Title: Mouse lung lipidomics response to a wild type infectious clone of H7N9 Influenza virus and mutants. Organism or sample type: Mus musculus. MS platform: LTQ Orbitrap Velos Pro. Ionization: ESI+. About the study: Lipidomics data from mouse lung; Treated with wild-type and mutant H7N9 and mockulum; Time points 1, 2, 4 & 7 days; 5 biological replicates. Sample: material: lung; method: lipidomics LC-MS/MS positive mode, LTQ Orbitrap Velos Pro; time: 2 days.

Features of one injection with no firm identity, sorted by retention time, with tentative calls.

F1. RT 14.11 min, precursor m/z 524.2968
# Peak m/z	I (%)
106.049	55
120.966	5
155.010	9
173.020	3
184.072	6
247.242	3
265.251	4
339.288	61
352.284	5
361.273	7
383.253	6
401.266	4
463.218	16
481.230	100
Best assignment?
The ion is C24H47NO9P+. Much of the strong signal is not assigned to this ion.

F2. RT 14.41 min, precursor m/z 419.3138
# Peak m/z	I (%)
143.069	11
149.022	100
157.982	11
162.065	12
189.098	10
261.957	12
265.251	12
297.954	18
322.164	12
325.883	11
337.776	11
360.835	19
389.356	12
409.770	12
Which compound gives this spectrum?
Ion formula probably C26H43O4+.

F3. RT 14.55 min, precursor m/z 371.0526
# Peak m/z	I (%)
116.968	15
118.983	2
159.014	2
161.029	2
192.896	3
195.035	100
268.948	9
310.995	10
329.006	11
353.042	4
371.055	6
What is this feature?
Likely metal adduct ion. Estimated probability 0.78.

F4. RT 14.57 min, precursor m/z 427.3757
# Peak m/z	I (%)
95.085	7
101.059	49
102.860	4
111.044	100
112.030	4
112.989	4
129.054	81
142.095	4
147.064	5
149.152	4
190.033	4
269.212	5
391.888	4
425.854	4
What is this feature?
Likely formula C26H50O4 ([M+H]+, ion C26H51O4+). Class: Fatty Acyls. Estimated probability 0.98.
Peak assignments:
95.085 = C7H11+
101.059 = C5H9O2+
111.044 = C6H7O2+
129.054 = C6H9O3+
147.064 = C6H11O4+
Candidates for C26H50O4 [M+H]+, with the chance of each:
bis(8-methylnonyl) hexanedioate, CC(C)CCCCCCCOC(=O)CCCCC(=O)OCCCCCCCC(C)C 21%
didecyl hexanedioate, CCCCCCCCCCOC(=O)CCCCC(=O)OCCCCCCCCCC 8%
bis(5-methyl-2-propan-2-ylhexyl) hexanedioate, CC(C)CCC(COC(=O)CCCCC(=O)OCC(CCC(C)C)C(C)C)C(C)C 3%
not listed 68%

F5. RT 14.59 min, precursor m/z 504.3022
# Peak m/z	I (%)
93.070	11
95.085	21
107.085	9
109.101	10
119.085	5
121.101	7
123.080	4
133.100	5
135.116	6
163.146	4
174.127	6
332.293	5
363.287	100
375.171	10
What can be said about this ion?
Small ions: 174.127 C12H16N+, 135.116 C10H15+, 121.101 C9H13+, 109.101 C8H13+, 107.085 C8H11+, 95.085 C7H11+, 93.070 C7H9+.

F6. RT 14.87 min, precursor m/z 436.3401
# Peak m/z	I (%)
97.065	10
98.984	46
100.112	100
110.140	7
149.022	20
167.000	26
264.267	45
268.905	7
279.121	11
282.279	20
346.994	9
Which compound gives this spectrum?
Small ions: 100.112 C6H14N+, 97.065 C6H9O+.

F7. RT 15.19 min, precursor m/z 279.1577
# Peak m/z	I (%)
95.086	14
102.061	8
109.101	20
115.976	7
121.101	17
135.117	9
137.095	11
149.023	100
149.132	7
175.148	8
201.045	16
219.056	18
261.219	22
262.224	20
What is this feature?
Likely formula C16H22O4 ([M+H]+, ion C16H23O4+). Class: Benzene and substituted derivatives. Estimated probability 0.84.
Peak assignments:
95.086 = C7H11+
109.101 = C8H13+
121.101 = C9H13+
135.117 = C10H15+
137.095 = C9H13O+
149.023 = C8H5O3+
149.132 = C11H17+
175.148 = C13H19+
Candidates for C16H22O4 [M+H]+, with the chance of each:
Dibutyl phthalate, CCCCOC(=O)c1ccccc1C(=O)OCCCC 9%
Diisobutyl phthalate, CC(C)COC(=O)c1ccccc1C(=O)OCC(C)C 3%
not listed 88%

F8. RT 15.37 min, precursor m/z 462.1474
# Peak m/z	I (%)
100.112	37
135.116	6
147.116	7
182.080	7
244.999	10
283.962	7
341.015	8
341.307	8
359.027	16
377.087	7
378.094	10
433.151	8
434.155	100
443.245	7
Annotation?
Precursor loses CO to 434.155. Small ions: 147.116 C11H15+, 135.116 C10H15+, 100.112 C6H14N+.

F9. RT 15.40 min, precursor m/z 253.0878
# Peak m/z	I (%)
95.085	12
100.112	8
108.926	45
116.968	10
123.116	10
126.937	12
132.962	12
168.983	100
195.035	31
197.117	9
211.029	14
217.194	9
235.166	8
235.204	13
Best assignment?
Small ions: 123.116 C9H15+, 95.085 C7H11+.

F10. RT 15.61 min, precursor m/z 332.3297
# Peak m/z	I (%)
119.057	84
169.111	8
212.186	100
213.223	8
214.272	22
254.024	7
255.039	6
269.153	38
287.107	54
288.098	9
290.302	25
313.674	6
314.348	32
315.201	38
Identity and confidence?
The ion is C23H42N+. A better scan would help confirm this. Much of the strong signal is not assigned to this ion.

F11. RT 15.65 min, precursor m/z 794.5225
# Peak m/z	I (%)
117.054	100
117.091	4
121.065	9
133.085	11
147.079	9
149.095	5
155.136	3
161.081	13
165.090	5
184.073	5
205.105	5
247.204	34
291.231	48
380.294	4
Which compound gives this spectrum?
[M+NH4]+ of C40H72O14; a weak lead is CCCCCCCCCc1ccc(OCCOCCOCCOCCOCCOCCOCCOCCOCCOCCOCCOCC(=O)OC)cc1 or something close to it. Class: Phenol ethers. Estimated probability 0.52.
Peak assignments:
117.054 = C5H9O3+
121.065 = C8H9O+
133.085 = C6H13O3+
147.079 = C10H11O+
149.095 = C10H13O+
161.081 = C7H13O4+
165.090 = C10H13O2+
247.204 = C17H27O+
291.231 = C19H31O2+
380.294 = C26H38NO+
Candidates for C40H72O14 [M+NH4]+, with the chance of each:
CCCCCCCCCc1ccc(OCCOCCOCCOCCOCCOCCOCCOCCOCCOCCOCCOCC(=O)OC)cc1 28%
CCCCCCCCCc1ccc(OCCOCCOCCOCCOCCOCCOCCOCCOCCOCCOCCOCCC(=O)O)cc1 14%
not listed 58%

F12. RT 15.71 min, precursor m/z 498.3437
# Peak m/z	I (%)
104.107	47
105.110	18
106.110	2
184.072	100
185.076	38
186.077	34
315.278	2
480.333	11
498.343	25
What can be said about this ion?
Ion formula probably C24H51NO7P+. Class: Glycerophospholipids. What was isolated is the M+2 isotope of that ion. Estimated probability 0.86.

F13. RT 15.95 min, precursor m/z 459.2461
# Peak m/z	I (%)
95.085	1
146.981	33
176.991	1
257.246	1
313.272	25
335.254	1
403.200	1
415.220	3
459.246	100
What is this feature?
[M+Na]+ of C21H41O7P; a weak lead is C=COP(=O)(O)OCC(O)COC(=O)CCCCCCCCCCCCCCC or something close to it. Class: Glycerophospholipids. Estimated probability 0.51.
Peak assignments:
146.981 = C2H5NaO4P+
313.272 = C19H37O3+
415.220 = C19H37NaO6P+ loss of C2H4O
459.246 = precursor
Candidates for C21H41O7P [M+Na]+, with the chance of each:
C=COP(=O)(O)OCC(O)COC(=O)CCCCCCCCCCCCCCC 25%
CCCCCCCCCCCCCCCC(=O)OCC(O)COP1(=O)OCCO1 (in silico) 10%
not listed 65%

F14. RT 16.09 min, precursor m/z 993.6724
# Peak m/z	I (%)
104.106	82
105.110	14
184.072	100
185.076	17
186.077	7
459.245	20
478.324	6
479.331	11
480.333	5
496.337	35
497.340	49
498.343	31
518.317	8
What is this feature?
Ion formula probably C48H101N2O14P2+. What was isolated is the M+2 isotope of that ion. Estimated probability 0.72.

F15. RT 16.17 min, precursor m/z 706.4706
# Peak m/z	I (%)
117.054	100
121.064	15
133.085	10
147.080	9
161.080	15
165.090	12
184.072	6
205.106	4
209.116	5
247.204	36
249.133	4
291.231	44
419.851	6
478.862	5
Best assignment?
[M+NH4]+ of C36H64O12; a weak lead is CCCCCCCCCc1ccc(OCCOCCOCCOCCOCCOCCOCCOCCOCCOCC(=O)OC)cc1 or something close to it. Class: Phenol ethers. Estimated probability 0.52.
Peak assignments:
117.054 = C5H9O3+
121.064 = C8H9O+
133.085 = C6H13O3+
147.080 = C10H11O+
161.080 = C7H13O4+
165.090 = C10H13O2+
209.116 = C12H17O3+
247.204 = C17H27O+
249.133 = C11H21O6+
291.231 = C19H31O2+
Candidates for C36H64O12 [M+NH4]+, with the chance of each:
CCCCCCCCCc1ccc(OCCOCCOCCOCCOCCOCCOCCOCCOCCOCC(=O)OC)cc1 33%
CCCCCCCCCc1ccc(OCCOCCOCCOCCOCCOCCOCCOCCOCCOCCC(=O)O)cc1 11%
not listed 56%

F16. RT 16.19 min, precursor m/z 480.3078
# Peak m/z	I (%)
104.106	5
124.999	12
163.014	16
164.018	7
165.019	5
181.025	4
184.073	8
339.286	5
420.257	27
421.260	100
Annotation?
Ion formula probably C23H47NO7P+. A better scan would help confirm this.

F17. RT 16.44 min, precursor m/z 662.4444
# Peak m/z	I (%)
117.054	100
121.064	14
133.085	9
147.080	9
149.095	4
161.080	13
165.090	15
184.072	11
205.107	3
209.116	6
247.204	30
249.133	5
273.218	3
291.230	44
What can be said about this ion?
[M+NH4]+ of C34H60O11; a weak lead is CCCCCCCCCc1ccc(OCCOCCOCCOCCOCCOCCOCCOCCOCC(=O)OC)cc1 or something close to it. Class: Phenol ethers. Estimated probability 0.52.
Peak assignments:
117.054 = C5H9O3+
121.064 = C8H9O+
133.085 = C6H13O3+
147.080 = C10H11O+
161.080 = C7H13O4+
165.090 = C10H13O2+
184.072 = C9H12O4+•
209.116 = C12H17O3+
247.204 = C17H27O+
249.133 = C11H21O6+
291.230 = C19H31O2+
Candidates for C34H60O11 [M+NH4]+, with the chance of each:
CCCCCCCCCc1ccc(OCCOCCOCCOCCOCCOCCOCCOCCOCC(=O)OC)cc1 24%
CCCCCCCCCc1ccc(OCCOCCOCCOCCOCCOCCOCCOCCOCCC(=O)O)cc1 17%
not listed 59%

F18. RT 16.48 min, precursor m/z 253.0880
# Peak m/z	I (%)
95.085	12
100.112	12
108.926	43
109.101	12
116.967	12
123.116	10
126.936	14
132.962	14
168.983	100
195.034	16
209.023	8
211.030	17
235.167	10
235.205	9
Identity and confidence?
Small ions: 123.116 C9H15+, 109.101 C8H13+, 95.085 C7H11+.

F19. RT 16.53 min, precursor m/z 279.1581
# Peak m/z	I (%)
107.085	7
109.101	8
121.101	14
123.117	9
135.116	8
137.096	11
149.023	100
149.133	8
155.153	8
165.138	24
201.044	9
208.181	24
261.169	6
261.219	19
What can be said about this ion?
Likely formula C16H22O4 ([M+H]+, ion C16H23O4+). Class: Benzene and substituted derivatives. Estimated probability 0.86.
Peak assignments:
107.085 = C8H11+
109.101 = C8H13+
121.101 = C9H13+
123.117 = C9H15+
135.116 = C10H15+
137.096 = C9H13O+
149.023 = C8H5O3+
Candidates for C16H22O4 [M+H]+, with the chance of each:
Dibutyl phthalate, CCCCOC(=O)c1ccccc1C(=O)OCCCC 13%
not listed 87%

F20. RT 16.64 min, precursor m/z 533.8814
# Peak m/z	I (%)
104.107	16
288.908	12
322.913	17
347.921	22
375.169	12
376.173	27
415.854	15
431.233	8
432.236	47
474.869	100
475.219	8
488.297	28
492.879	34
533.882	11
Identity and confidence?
Likely inorganic or metal-containing ion. Estimated probability 0.80.

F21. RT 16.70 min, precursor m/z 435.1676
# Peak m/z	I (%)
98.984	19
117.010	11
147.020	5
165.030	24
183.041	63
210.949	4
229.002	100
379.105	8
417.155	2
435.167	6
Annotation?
Likely formula C19H32O7P2 ([M+H]+, ion C19H33O7P2+). Estimated probability 0.81.
Peak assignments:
98.984 = H4O4P+
147.020 = C5H8O3P+
165.030 = C5H10O4P+
229.002 = C5H11O6P2+
379.105 = C15H25O7P2+ loss of C4H8
435.167 = precursor
Candidates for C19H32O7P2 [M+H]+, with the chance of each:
CC(C)(C)c1ccc(OP2OCC(CO)(COP(O)O)CO2)c(C(C)(C)C)c1 (in silico) 18%
not listed 82%

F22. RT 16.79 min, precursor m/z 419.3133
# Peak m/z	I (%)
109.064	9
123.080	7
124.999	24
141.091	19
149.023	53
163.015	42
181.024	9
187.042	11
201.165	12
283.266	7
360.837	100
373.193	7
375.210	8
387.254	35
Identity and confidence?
Small ions: 141.091 C8H13O2+, 123.080 C8H11O+.

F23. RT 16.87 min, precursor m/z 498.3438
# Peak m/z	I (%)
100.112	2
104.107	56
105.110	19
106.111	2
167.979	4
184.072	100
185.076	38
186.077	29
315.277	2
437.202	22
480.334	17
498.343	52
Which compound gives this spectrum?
Ion formula probably C24H51NO7P+. What was isolated is the M+2 isotope of that ion. Estimated probability 0.55.

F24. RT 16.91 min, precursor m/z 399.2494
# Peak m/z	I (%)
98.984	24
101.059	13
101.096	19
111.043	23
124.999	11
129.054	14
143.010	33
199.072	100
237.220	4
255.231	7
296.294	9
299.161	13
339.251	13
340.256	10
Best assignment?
Likely Tri(butoxyethyl)phosphate, CCCCOCCOP(=O)(OCCOCCCC)OCCOCCCC or a close isomer (C18H39O7P, [M+H]+). Class: Organic phosphoric acids and derivatives. Estimated probability 0.86.
Peak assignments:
98.984 = H4O4P+
101.059 = C5H9O2+
101.096 = C6H13O+
111.043 = C6H7O2+
124.999 = C2H6O4P+
129.054 = C6H9O3+
143.010 = C2H8O5P+
199.072 = C6H16O5P+
237.220 = C16H29O+
255.231 = C16H31O2+
299.161 = C12H28O6P+
Candidates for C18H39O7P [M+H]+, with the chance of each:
Tri(butoxyethyl)phosphate, CCCCOCCOP(=O)(OCCOCCCC)OCCOCCCC 44%
not listed 56%

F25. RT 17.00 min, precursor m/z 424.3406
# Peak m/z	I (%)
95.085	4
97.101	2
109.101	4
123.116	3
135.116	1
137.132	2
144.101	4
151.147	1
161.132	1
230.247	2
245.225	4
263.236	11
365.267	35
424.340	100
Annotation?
Ion formula probably C25H46NO4+. Estimated probability 0.69.
Peak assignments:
95.085 = C7H11+
97.101 = C7H13+
109.101 = C8H13+
123.116 = C9H15+
137.132 = C10H17+
144.101 = C7H14NO2+
230.247 = C14H32NO+
245.225 = C18H29+
263.236 = C18H31O+
365.267 = C22H37O4+ loss of C3H9N
424.340 = precursor

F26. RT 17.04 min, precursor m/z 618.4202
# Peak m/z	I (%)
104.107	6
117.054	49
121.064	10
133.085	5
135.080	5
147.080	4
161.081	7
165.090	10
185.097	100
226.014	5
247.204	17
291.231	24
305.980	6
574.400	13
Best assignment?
Small ions: 117.054 C5H9O3+, 104.107 C5H14NO+.

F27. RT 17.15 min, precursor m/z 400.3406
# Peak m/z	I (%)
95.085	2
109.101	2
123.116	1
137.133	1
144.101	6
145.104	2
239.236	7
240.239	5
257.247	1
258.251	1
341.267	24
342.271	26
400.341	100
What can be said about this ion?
The ion is C23H46NO4+. Class: Fatty Acyls. Estimated probability 1.00.
Peak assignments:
95.085 = C7H11+
109.101 = C8H13+
144.101 = C7H14NO2+
239.236 = C16H31O+
257.247 = C16H33O2+
341.267 = C20H37O4+ loss of C3H9N
400.341 = precursor

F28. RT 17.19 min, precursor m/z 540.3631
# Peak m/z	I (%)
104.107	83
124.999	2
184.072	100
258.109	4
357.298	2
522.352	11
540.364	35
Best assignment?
Likely formula C26H54NO8P ([M+H]+, ion C26H55NO8P+). Class: Glycerophospholipids. Estimated probability 0.91.
Peak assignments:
104.107 = C5H14NO+
184.072 = C5H15NO4P+
258.109 = C8H21NO6P+
522.352 = C26H53NO7P+ loss of H2O
540.364 = precursor

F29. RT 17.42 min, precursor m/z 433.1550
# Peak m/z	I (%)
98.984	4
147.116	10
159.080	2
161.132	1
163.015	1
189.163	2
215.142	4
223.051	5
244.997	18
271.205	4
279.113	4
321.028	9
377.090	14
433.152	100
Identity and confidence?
Small ions: 161.132 C12H17+, 147.116 C11H15+.
